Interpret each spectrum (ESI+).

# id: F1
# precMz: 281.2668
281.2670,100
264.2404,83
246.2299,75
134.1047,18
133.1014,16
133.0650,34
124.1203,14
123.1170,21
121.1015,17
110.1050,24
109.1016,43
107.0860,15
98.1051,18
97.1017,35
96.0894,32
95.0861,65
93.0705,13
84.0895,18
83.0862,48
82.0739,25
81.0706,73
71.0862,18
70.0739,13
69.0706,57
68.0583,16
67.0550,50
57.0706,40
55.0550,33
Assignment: Composition C18H34NO+; not identified further. Class: Fatty Acyls. The selected precursor is its M+1 isotope peak. Collision energy 30.

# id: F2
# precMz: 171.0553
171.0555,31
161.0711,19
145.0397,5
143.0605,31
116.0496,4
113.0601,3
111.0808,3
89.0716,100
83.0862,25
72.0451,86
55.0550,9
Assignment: Composition C10H7N2O+; not identified further. Another ion of the same compound would help confirm this. Collision energy 30.

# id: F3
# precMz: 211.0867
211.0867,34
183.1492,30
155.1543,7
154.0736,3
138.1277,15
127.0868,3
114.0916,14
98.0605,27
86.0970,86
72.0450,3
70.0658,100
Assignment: Tentative composition C13H11N2O+. This spectrum alone may not be enough to confirm it. Collision energy 30.

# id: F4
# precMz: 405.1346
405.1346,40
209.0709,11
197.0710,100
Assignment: Ion C25H17N4O2+, likely [M+H]+ of C25H16N4O2; structure open. Class: Diazanaphthalenes. Collision energy 30.
Possible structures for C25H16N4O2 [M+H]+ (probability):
Oc1ccc2nc3ccccc3nc2c1Cc1c(O)ccc2nc3ccccc3nc12 0.48
N#Cc1c(-c2ccccc2)ccn(Cn2ccc(-c3ccccc3)c(C#N)c2=O)c1=O 0.09
c1cncc(-c2nc3cc(Cc4ccc5oc(-c6cccnc6)nc5c4)ccc3o2)c1 0.03
other 0.40
Assigned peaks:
197.0710: C12H9N2O+
209.0709: C13H9N2O+ (C12H8N2O lost)
405.1346: C25H17N4O2+ (precursor)

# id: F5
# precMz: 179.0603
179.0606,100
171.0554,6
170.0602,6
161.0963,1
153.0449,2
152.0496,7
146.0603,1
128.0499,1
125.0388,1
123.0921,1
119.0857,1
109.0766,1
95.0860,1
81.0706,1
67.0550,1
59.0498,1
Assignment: Composition C12H7N2+; not identified further. Possibly formed in the source. Collision energy 30.

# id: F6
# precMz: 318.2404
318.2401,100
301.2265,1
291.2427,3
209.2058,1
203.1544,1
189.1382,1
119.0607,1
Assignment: Composition C18H33NNaO2+; not identified further. Another ion of the same compound would help confirm this. Collision energy 30.

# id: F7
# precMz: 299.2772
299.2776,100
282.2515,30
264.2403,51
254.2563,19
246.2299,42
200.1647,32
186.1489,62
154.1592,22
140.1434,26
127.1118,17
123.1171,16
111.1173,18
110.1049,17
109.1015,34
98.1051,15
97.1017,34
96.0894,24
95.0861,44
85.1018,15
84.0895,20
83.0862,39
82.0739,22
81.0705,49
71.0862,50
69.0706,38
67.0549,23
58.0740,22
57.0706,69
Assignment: Composition C18H36NO2+; not identified further. The selected precursor is its M+1 isotope peak. Collision energy 30.

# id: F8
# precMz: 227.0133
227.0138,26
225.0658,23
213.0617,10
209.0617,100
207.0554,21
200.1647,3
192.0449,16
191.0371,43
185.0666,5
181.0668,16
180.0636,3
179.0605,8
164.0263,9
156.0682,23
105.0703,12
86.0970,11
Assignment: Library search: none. No formula scored well. Losses from the precursor: HCl to 191.0371. Collision energy 30.

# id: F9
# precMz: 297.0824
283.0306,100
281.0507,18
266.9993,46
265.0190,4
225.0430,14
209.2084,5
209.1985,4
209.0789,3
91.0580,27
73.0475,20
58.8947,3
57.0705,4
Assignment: Reads as iron adduct ion (FeC10H25O4S+). Collision energy 30.

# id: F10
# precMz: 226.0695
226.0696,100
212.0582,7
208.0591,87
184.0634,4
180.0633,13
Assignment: Composition C13H9N2O2+; not identified further. The selected precursor is its M+1 isotope peak. Collision energy 30.

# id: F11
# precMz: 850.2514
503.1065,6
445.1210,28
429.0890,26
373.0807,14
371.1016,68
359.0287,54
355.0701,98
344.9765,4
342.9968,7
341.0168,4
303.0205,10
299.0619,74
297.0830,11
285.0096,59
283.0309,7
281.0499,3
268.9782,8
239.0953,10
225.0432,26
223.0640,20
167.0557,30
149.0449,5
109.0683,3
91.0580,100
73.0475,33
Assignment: Reads as siloxane background ion. Collision energy 30.

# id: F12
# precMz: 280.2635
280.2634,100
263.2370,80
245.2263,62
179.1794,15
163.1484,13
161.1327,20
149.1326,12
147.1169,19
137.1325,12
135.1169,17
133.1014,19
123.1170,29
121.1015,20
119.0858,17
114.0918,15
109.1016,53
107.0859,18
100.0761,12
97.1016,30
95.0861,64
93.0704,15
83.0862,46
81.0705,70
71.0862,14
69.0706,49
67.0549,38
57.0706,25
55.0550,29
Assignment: Tentatively the lipid FA 18:2 amide (C18H33NO, [M+H]+). Collision energy 30.
Assigned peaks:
55.0550: C4H7+
57.0706: C4H9+
67.0549: C5H7+
69.0706: C5H9+
71.0862: C5H11+
81.0705: C6H9+ (C12H25NO lost)
83.0862: C6H11+ (C12H23NO lost)
93.0704: C7H9+ (C11H25NO lost)
95.0861: C7H11+ (C11H23NO lost)
97.1016: C7H13+ (C11H21NO lost)
100.0761: C5H10NO+ (C13H24 lost)
107.0859: C8H11+ (C10H23NO lost)
109.1016: C8H13+ (C10H21NO lost)
114.0918: C6H12NO+ (C12H22 lost)
119.0858: C9H11+ (C9H23NO lost)
121.1015: C9H13+ (C9H21NO lost)
123.1170: C9H15+ (C9H19NO lost)
133.1014: C10H13+ (C8H21NO lost)
135.1169: C10H15+ (C8H19NO lost)
137.1325: C10H17+ (C8H17NO lost)
147.1169: C11H15+ (C7H19NO lost)
149.1326: C11H17+ (C7H17NO lost)
163.1484: C12H19+ (C6H15NO lost)
179.1794: C13H23+ (C5H11NO lost)
245.2263: C18H29+ (H2O + NH3 lost)
263.2370: C18H31O+ (NH3 lost)
280.2634: C18H34NO+ (precursor)

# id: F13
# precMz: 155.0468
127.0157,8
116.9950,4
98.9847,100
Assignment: [M+H]+ of C4H11O4P, probably Diethyl hydrogen phosphate, CCOP(=O)(O)OCC. Class: Organic phosphoric acids and derivatives. Collision energy 30.
Possible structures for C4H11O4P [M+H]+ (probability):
Diethyl hydrogen phosphate, CCOP(=O)(O)OCC 0.89
other 0.11
Assigned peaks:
98.9847: H4O4P+ (C4H8 lost)
127.0157: C2H8O4P+ (C2H4 lost)

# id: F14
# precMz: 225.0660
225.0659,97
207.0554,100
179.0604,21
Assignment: [M+H]+ of C13H8N2O2, probably phenazine-1-carboxylic acid, O=C(O)c1cccc2nc3ccccc3nc12. Class: Diazanaphthalenes. Collision energy 30.
Possible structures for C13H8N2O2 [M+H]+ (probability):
phenazine-1-carboxylic acid, O=C(O)c1cccc2nc3ccccc3nc12 0.90
other 0.10
Assigned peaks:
179.0604: C12H7N2+ (CH2O2 lost)
207.0554: C13H7N2O+ (H2O lost)
225.0659: C13H9N2O2+ (precursor)

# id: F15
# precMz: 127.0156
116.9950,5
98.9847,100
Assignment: Composition C2H8O4P+; not identified further. Possibly formed in the source. Collision energy 30.
Assigned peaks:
98.9847: H4O4P+ (C2H4 lost)
